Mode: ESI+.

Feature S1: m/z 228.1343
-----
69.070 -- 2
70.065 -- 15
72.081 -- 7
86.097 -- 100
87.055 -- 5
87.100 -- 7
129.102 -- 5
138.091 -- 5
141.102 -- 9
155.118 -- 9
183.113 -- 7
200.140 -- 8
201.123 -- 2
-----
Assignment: Best ion formula, uncertain: C10H18N3O3+. May be an in-source fragment. tR 114 s.

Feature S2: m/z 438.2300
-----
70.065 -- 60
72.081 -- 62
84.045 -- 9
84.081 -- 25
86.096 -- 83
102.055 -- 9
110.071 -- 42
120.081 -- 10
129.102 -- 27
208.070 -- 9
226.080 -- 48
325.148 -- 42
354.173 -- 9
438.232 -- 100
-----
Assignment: Best ion formula, uncertain: C18H33N5NaO6+. A better scan would help confirm this. tR 115 s.

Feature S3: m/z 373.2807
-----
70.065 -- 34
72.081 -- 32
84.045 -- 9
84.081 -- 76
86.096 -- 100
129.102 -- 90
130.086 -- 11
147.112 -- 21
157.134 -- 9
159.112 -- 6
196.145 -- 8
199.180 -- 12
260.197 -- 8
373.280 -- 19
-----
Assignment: Assigned ions: 199.180 C11H23N2O+, 147.112 C6H15N2O2+, 86.096 C5H12N+, 84.081 C5H10N+, 72.081 C4H10N+, 70.065 C4H8N+. Tentatively Lys-Ile-Leu, CCC(C)C(NC(=O)C(N)CCCCN)C(=O)NC(CC(C)C)C(=O)O or a related isomer (C18H36N4O4, [M+H]+). Class: Polypeptides. tR 115 s.

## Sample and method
Organism: Mus musculus
Acquired on: Q Exactive
This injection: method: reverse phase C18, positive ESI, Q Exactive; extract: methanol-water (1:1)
Data set: ABX 3D Mouse Plates 1-16
Accession: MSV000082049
